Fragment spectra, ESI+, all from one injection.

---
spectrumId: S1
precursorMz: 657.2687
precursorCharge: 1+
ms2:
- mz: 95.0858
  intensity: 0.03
  label: "C7H11+"
- mz: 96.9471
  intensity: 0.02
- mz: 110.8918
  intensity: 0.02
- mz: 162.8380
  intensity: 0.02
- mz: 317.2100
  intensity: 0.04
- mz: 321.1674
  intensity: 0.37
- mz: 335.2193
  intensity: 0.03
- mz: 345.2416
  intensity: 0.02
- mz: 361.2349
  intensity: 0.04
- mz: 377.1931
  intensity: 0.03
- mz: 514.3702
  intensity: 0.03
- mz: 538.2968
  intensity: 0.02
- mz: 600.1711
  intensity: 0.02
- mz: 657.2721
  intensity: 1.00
  label: "C37H38N4NaO6+ (precursor)"
Tentative composition C37H38N4NaO6+. This ion alone may not settle the call. Retention 14.7 min.

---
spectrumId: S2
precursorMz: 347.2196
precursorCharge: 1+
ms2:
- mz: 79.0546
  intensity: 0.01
  label: "C6H7+"
- mz: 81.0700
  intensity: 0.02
  label: "C6H9+"
- mz: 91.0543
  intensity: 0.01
  label: "C7H7+"
- mz: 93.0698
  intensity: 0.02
  label: "C7H9+"
- mz: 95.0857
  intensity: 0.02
  label: "C7H11+"
- mz: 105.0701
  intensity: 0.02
  label: "C8H9+"
- mz: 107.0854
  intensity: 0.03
  label: "C8H11+"
- mz: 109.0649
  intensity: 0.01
  label: "C7H9O+"
- mz: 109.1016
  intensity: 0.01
  label: "C8H13+"
- mz: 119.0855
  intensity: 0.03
  label: "C9H11+"
- mz: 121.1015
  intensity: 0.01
  label: "C9H13+"
- mz: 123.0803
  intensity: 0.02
  label: "C8H11O+"
- mz: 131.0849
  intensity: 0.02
  label: "C10H11+"
- mz: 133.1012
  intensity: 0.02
  label: "C10H13+"
- mz: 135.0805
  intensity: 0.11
  label: "C9H11O+"
- mz: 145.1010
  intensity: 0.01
  label: "C11H13+"
- mz: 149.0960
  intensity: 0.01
  label: "C10H13O+ loss of C9H19NaO3"
- mz: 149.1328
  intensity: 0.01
  label: "C11H17+ loss of C8H15NaO4"
- mz: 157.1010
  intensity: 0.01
  label: "C12H13+ loss of C7H19NaO4"
- mz: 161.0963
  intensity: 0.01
  label: "C11H13O+ loss of C8H19NaO3"
- mz: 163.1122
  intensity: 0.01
  label: "C11H15O+ loss of C8H17NaO3"
- mz: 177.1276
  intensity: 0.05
  label: "C12H17O+ loss of C7H15NaO3"
- mz: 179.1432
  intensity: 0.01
  label: "C12H19O+ loss of C7H13NaO3"
- mz: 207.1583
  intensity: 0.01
  label: "C10H23O4+ loss of C9H9Na"
- mz: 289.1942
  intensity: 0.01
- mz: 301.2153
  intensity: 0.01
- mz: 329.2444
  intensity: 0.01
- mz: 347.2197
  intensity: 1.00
  label: "C19H32NaO4+ (precursor)"
Likely formula C19H32O4 ([M+Na]+, ion C19H32NaO4+). This ion alone may not settle the call. Retention 12.7 min.

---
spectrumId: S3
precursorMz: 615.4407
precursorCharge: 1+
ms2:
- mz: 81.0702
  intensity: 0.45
  label: "C6H9+"
- mz: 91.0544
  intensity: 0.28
  label: "C7H7+"
- mz: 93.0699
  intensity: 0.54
  label: "C7H9+"
- mz: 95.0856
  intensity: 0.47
  label: "C7H11+"
- mz: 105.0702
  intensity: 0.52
  label: "C8H9+"
- mz: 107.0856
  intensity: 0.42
  label: "C8H11+"
- mz: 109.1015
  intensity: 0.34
  label: "C8H13+"
- mz: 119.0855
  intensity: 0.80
  label: "C9H11+"
- mz: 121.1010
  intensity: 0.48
  label: "C9H13+"
- mz: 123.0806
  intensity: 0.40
  label: "C8H11O+"
- mz: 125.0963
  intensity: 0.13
  label: "C8H13O+"
- mz: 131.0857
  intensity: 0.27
  label: "C10H11+"
- mz: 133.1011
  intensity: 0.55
  label: "C10H13+"
- mz: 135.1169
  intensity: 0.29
  label: "C10H15+"
- mz: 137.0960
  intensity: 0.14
  label: "C9H13O+"
- mz: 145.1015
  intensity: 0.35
  label: "C11H13+"
- mz: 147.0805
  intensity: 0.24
  label: "C10H11O+"
- mz: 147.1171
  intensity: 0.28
  label: "C11H15+"
- mz: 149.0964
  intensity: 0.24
  label: "C10H13O+"
- mz: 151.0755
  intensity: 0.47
  label: "C9H11O2+"
- mz: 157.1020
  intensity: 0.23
  label: "C12H13+"
- mz: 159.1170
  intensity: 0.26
  label: "C12H15+"
- mz: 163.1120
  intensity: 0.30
  label: "C11H15O+"
- mz: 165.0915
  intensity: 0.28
  label: "C10H13O2+"
- mz: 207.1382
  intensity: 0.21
  label: "C13H19O2+"
- mz: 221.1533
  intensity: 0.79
  label: "C14H21O2+"
- mz: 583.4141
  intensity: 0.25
  label: "C40H55O3+ loss of CH4O"
- mz: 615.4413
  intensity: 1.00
  label: "C41H59O4+ (precursor)"
Tentative composition C41H59O4+. Retention 14.5 min.

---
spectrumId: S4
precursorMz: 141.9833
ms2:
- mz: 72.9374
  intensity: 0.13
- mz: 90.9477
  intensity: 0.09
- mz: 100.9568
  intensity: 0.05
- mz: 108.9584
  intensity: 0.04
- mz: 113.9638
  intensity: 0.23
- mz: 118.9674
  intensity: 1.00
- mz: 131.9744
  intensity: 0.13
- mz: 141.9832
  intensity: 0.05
Likely inorganic or metal-containing ion. Retention 14.5 min.

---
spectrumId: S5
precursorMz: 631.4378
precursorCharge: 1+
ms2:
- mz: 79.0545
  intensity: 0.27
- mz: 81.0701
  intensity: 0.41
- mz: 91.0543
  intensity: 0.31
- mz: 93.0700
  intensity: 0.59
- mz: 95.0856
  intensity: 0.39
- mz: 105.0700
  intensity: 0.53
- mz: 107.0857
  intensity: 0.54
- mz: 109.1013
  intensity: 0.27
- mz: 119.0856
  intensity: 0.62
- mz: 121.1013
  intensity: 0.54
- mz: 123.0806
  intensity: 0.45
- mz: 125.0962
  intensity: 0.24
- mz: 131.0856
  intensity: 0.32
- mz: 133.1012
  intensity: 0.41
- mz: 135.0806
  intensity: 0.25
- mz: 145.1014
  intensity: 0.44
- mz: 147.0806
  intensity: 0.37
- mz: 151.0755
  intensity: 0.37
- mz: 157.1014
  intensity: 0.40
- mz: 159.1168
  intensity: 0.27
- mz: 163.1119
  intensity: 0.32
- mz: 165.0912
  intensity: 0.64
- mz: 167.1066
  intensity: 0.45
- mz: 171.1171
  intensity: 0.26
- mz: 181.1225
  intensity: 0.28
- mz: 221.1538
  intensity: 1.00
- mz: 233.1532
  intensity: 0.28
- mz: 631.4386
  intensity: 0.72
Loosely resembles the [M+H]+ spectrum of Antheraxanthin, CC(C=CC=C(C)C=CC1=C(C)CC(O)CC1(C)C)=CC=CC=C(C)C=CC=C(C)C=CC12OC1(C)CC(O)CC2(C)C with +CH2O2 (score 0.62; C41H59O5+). Ranked ion formulas (unconfirmed): C41H59O5+, score 0.10. Low-mass fragments fit 171.1171 C13H15+, 163.1119 C11H15O+, 159.1168 C12H15+, 157.1014 C12H13+, 145.1014 C11H13+, 135.0806 C9H11O+, 133.1012 C10H13+, 131.0856 C10H11+, 125.0962 C8H13O+, 123.0806 C8H11O+, 121.1013 C9H13+, 119.0856 C9H11+, 109.1013 C8H13+, 107.0857 C8H11+, 105.0700 C8H9+, 95.0856 C7H11+, 93.0700 C7H9+, 91.0543 C7H7+, 81.0701 C6H9+, 79.0545 C6H7+. Commonly read as 91.0543 (benzyl or tropylium), though other structures fit. Retention 13.3 min.

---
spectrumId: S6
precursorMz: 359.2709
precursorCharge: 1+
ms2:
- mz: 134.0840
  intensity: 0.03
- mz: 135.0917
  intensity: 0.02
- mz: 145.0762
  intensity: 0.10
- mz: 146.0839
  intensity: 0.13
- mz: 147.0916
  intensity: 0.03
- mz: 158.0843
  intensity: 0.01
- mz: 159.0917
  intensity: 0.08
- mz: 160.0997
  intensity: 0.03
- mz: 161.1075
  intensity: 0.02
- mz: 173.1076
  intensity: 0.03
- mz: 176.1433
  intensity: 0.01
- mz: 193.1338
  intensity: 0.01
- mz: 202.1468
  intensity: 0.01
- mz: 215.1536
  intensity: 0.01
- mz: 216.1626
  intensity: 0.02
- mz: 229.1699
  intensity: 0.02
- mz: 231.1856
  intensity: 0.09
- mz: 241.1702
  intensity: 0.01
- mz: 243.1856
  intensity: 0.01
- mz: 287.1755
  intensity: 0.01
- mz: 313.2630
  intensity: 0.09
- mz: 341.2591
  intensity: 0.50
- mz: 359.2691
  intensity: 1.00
Ranked ion formulas (unconfirmed): C20H40O3P+, score 0.14. Low-mass fragments fit 173.1076 C11H13N2+, 159.0917 C10H11N2+, 147.0916 C9H11N2+, 145.0762 C9H9N2+. Commonly read as 159.0917 (tryptophan immonium), though other structures fit. Retention 14.0 min.

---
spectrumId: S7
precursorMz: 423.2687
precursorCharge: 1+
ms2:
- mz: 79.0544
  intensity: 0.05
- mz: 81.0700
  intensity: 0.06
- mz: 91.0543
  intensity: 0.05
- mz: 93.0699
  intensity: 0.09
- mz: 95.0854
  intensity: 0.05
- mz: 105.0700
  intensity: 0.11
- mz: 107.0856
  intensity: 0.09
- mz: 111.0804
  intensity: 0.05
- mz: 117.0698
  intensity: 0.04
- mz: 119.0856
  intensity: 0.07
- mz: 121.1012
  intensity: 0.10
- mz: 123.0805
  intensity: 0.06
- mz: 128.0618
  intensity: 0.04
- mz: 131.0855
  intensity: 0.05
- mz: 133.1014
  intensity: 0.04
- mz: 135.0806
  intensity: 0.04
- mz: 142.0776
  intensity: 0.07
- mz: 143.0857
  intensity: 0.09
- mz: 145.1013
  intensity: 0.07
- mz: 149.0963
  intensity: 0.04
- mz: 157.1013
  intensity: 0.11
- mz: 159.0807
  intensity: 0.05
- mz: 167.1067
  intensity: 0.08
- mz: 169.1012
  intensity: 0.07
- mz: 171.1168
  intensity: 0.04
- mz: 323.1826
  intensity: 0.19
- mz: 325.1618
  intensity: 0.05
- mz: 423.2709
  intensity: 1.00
Ranked ion formulas (unconfirmed): C19H39N2O8+, score 0.09. Low-mass fragments fit 171.1168 C13H15+, 169.1012 C13H13+, 157.1013 C12H13+, 149.0963 C10H13O+, 145.1013 C11H13+, 143.0857 C11H11+, 135.0806 C9H11O+, 133.1014 C10H13+, 131.0855 C10H11+, 123.0805 C8H11O+, 121.1012 C9H13+, 119.0856 C9H11+, 117.0698 C9H9+, 111.0804 C7H11O+, 107.0856 C8H11+, 105.0700 C8H9+, 95.0854 C7H11+, 93.0699 C7H9+, 91.0543 C7H7+, 81.0700 C6H9+, 79.0544 C6H7+. Commonly read as 91.0543 (benzyl or tropylium), though other structures fit. Retention 13.1 min.

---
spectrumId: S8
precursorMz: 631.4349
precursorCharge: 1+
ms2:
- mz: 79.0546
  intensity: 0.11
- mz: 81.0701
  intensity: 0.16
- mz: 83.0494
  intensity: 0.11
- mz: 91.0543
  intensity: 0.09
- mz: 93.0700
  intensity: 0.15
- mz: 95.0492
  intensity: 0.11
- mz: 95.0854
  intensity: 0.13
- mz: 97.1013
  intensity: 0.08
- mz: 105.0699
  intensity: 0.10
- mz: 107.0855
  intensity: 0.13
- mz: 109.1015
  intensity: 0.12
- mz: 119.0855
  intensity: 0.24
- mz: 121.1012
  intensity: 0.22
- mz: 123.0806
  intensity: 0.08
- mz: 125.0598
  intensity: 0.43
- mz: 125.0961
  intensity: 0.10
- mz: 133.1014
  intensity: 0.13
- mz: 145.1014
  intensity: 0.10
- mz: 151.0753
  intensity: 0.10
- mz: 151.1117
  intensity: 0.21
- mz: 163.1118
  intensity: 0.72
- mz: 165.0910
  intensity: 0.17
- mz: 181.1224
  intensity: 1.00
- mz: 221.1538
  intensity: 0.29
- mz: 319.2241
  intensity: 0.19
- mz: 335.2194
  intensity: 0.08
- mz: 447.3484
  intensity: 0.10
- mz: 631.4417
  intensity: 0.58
Ranked ion formulas (unconfirmed): C41H59O5+, score 0.80. The first would be C41H58O5 as [M+H]+. Assuming C41H59O5+: main product ions: 447.3484 C28H47O4+, 221.1538 C14H21O2+, 181.1224 C11H17O2+, 165.0910 C10H13O2+, 163.1118 C11H15O+, 151.1117 C10H15O+, 151.0753 C9H11O2+, 145.1014 C11H13+, 133.1014 C10H13+, 125.0961 C8H13O+, 125.0598 C7H9O2+, 123.0806 C8H11O+, 121.1012 C9H13+, 119.0855 C9H11+, 109.1015 C8H13+, 107.0855 C8H11+, 105.0699 C8H9+, 97.1013 C7H13+, 95.0854 C7H11+, 95.0492 C6H7O+, 93.0700 C7H9+, 91.0543 C7H7+, 83.0494 C5H7O+, 81.0701 C6H9+, 79.0546 C6H7+. Retention 14.2 min.

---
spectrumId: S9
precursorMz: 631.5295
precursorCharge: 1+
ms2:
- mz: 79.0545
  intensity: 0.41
  label: "C6H7+"
- mz: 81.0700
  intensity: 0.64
  label: "C6H9+"
- mz: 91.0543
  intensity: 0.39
  label: "C7H7+"
- mz: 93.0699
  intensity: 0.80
  label: "C7H9+"
- mz: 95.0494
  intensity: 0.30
  label: "C6H7O+"
- mz: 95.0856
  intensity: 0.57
  label: "C7H11+"
- mz: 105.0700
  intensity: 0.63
  label: "C8H9+"
- mz: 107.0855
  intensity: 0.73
  label: "C8H11+"
- mz: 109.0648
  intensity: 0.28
  label: "C7H9O+"
- mz: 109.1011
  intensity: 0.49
  label: "C8H13+"
- mz: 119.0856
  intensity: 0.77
  label: "C9H11+"
- mz: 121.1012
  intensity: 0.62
  label: "C9H13+"
- mz: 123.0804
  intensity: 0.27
  label: "C8H11O+"
- mz: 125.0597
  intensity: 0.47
  label: "C7H9O2+"
- mz: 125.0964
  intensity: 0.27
  label: "C8H13O+"
- mz: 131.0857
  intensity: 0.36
  label: "C10H11+"
- mz: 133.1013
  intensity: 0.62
  label: "C10H13+"
- mz: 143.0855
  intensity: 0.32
  label: "C11H11+"
- mz: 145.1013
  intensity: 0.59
  label: "C11H13+"
- mz: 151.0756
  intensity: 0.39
  label: "C9H11O2+"
- mz: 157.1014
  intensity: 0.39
  label: "C12H13+"
- mz: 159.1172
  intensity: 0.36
  label: "C12H15+"
- mz: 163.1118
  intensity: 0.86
  label: "C11H15O+"
- mz: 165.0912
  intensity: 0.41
  label: "C10H13O2+"
- mz: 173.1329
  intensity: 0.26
  label: "C13H17+"
- mz: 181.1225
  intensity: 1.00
  label: "C11H17O2+"
- mz: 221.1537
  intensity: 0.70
  label: "C14H21O2+"
- mz: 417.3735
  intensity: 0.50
  label: "C28H49O2+"
Tentative composition C40H71O5+. Retention 13.6 min.
Structure candidates for C40H70O5 [M+H]+, most likely first: CC(C=CCC(C)CCCCC(C)CCCC(C=CC12OC1(C)CC(O)CC2(C)C)CO)C=CC1C(C)(C)CC(O)CC1(C)O 0.40; other 0.60

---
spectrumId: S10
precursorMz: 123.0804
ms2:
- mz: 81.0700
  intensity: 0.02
  label: "C6H9+ loss of C2H2O"
- mz: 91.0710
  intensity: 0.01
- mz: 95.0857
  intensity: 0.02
  label: "C7H11+ loss of CO"
- mz: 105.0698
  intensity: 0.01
  label: "C8H9+ loss of H2O"
- mz: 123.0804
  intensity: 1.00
  label: "C8H11O+ (precursor)"
Likely formula C8H10O ([M+H]+, ion C8H11O+). Retention 14.9 min.
Structure candidates for C8H10O [M+H]+, most likely first: tetracyclo[3.3.0.02,8.04,6]octan-3-ol, OC1C2C3CC4C1C4C32 0.07; 6-methylhepta-1,3,6-trien-1-one, C=C(C)CC=CC=C=O 0.04; 4-methylbicyclo[2.2.1]hept-5-en-2-one, CC12C=CC(C1)C(=O)C2 0.04; other 0.85

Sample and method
Organism or sample type: Solanum lycopersicum
Mass spectrometer: Q Exactive
Run details: time: 48h; material: Seedling; extract: methanol-water (1:1); method: Scherzo column, positive ESI, Q Exactive
Project: Tomato Endophyte Positive Mode
Accession: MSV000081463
